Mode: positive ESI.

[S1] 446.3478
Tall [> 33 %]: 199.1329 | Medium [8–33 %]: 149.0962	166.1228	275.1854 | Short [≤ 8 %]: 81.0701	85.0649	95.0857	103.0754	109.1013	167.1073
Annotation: Likely formula C24H44O6 ([M+NH4]+, ion C24H48NO6+). RT 676 s.

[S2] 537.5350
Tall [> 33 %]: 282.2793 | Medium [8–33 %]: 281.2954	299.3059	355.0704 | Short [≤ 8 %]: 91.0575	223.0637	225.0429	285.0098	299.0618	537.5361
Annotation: [M+H]+ of C34H68N2O2; a weak lead is N-[2-(hexadecanoylamino)ethyl]hexadecanamide, CCCCCCCCCCCCCCCC(=O)NCCNC(=O)CCCCCCCCCCCCCCC or something close to it. Class: Fatty Acyls. RT 677 s.
Chance of each structure for C34H68N2O2 [M+H]+: N-[2-(hexadecanoylamino)ethyl]hexadecanamide, CCCCCCCCCCCCCCCC(=O)NCCNC(=O)CCCCCCCCCCCCCCC: 57%; something else: 43%

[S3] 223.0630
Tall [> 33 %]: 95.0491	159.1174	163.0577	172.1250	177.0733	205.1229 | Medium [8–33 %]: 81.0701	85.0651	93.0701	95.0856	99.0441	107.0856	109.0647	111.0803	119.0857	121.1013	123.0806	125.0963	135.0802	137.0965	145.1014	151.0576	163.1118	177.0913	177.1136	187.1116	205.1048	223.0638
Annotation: By mass alone: 109.0647 C7H9O+, 107.0856 C8H11+, 99.0441 C5H7O2+, 95.0856 C7H11+, 95.0491 C6H7O+. RT 677 s.

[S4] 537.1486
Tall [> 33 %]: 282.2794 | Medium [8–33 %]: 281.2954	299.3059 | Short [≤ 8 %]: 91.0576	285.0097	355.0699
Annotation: Likely siloxane background ion. This scan alone may not settle the call. RT 677 s.

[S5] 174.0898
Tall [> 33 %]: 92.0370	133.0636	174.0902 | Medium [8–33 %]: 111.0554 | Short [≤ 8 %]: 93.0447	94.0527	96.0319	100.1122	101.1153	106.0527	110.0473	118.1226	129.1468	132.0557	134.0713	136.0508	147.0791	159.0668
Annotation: Neutral losses: HCN to 147.0791. By mass alone: 134.0713 C7H8N3+, 132.0557 C7H6N3+. RT 678 s.

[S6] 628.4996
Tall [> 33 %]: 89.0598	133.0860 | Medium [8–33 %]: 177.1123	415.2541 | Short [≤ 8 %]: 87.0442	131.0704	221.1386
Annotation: [M+NH4]+ of C32H66O10; a weak lead is CCCCCCCCCCCCCCOCCOCCOCCOCCOCCOCCOCCOCCOCCO or something close to it. RT 678 s.
Chance of each structure for C32H66O10 [M+NH4]+: CCCCCCCCCCCCCCOCCOCCOCCOCCOCCOCCOCCOCCOCCO: 65%; something else: 35%

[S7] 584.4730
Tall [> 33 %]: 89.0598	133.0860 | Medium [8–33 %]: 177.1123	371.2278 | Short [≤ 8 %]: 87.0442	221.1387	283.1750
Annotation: [M+NH4]+ of C30H62O9; a weak lead is CCCCCCCCCCCCCCOCCOCCOCCOCCOCCOCCOCCOCCO or something close to it. Class: Organooxygen compounds. RT 678 s.
Chance of each structure for C30H62O9 [M+NH4]+: CCCCCCCCCCCCCCOCCOCCOCCOCCOCCOCCOCCOCCO: 60%; something else: 40%

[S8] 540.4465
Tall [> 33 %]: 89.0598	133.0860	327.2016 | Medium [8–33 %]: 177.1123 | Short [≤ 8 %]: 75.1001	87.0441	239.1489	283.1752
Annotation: [M+NH4]+ of C28H58O8; a weak lead is CCCCCCCCCCCCCCOCCOCCOCCOCCOCCOCCOCCO or something close to it. Class: Organooxygen compounds. RT 679 s.
Chance of each structure for C28H58O8 [M+NH4]+: CCCCCCCCCCCCCCOCCOCCOCCOCCOCCOCCOCCO: 61%; something else: 39%

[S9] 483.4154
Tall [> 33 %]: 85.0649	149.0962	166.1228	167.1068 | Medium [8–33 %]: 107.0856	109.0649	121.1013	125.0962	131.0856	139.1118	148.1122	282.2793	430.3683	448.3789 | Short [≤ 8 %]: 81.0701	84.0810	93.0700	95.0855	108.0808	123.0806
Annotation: Neutral losses: H2O + NH3 to 448.3789. Likely formula C28H51NO4 ([M+NH4]+, ion C28H55N2O4+). RT 680 s.

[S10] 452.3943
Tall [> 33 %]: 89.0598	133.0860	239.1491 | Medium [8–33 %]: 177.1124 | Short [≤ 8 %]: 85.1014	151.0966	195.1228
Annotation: Likely CCCCCCCCCCCCCCOCCOCCOCCOCCOCCO or a close isomer (C24H50O6, [M+NH4]+). RT 681 s.
Chance of each structure for C24H50O6 [M+NH4]+: CCCCCCCCCCCCCCOCCOCCOCCOCCOCCO: 75%; something else: 25%

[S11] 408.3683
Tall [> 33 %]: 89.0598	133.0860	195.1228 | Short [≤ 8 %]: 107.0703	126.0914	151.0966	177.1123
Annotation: [M+NH4]+ of C22H46O5; a weak lead is 2-[2-[2-(2-tetradecoxyethoxy)ethoxy]ethoxy]ethanol, CCCCCCCCCCCCCCOCCOCCOCCOCCO or something close to it. Class: Organooxygen compounds. RT 681 s.
Chance of each structure for C22H46O5 [M+NH4]+: 2-[2-[2-(2-tetradecoxyethoxy)ethoxy]ethoxy]ethanol, CCCCCCCCCCCCCCOCCOCCOCCOCCO: 64%; something else: 36%

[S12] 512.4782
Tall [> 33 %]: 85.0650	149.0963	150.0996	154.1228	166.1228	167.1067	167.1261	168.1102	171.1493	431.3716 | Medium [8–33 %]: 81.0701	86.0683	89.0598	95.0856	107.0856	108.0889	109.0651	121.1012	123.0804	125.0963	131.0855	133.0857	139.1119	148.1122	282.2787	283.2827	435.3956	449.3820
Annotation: By mass alone: 171.1493 C9H19N2O+, 166.1228 C10H16NO+, 154.1228 C9H16NO+, 107.0856 C8H11+, 85.0650 C5H9O+. Formula candidates: C30H62N3O3+ 0.27. RT 682 s.

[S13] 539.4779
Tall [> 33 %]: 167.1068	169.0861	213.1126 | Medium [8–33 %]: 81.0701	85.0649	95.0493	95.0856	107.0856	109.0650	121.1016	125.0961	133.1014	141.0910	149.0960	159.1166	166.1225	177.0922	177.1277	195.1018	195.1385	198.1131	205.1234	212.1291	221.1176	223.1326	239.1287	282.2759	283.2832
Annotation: Best ion formula, uncertain: C32H63N2O4+. RT 683 s.

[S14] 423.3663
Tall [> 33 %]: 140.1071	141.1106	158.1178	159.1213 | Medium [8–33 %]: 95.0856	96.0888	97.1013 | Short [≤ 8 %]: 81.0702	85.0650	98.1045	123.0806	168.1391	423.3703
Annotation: Likely formula C26H47NO3 ([M+H]+, ion C26H48NO3+). What was isolated is the M+1 isotope of that ion. RT 685 s.

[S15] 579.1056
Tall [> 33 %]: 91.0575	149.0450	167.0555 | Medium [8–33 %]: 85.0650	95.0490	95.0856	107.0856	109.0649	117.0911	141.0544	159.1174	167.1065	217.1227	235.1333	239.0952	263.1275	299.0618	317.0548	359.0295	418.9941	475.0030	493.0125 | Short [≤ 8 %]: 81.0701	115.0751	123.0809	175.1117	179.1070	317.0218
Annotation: Likely siloxane background ion. This scan alone may not settle the call. RT 685 s.

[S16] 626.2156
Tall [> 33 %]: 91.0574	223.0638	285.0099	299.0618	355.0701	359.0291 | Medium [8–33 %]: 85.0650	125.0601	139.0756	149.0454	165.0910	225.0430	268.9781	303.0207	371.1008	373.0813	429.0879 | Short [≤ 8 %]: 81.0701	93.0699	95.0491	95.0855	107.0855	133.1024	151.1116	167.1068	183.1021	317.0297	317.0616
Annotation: Likely siloxane background ion. RT 686 s.

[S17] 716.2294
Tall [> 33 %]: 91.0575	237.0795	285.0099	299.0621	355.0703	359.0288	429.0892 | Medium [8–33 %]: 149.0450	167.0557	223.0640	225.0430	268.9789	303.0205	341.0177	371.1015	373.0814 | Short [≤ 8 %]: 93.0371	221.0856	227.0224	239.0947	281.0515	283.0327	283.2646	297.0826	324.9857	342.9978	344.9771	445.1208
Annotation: Likely siloxane background ion. RT 688 s.

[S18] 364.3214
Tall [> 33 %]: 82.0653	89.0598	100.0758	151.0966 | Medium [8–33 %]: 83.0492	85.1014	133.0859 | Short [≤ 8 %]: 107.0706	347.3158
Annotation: Composition C23H42NO2+; not identified further. This scan alone may not settle the call. RT 689 s.

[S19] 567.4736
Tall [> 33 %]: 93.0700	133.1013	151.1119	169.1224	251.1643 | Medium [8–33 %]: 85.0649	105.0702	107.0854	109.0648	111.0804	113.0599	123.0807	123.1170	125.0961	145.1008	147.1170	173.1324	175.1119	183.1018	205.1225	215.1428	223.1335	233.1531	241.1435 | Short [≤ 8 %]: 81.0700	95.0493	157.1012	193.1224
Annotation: By mass alone: 169.1224 C10H17O2+, 151.1119 C10H15O+, 107.0854 C8H11+, 93.0700 C7H9+, 85.0649 C5H9O+. RT 695 s.

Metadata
Source given for the study: environmental samples
Acquired on: Q Exactive
Study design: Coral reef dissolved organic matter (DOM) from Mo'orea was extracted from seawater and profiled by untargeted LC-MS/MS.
Method: Q Exactive LC-MS/MS, PPL extract
Setting: coral reef, Mo'orea
Material: seawater DOM (PPL extract)
Dataset: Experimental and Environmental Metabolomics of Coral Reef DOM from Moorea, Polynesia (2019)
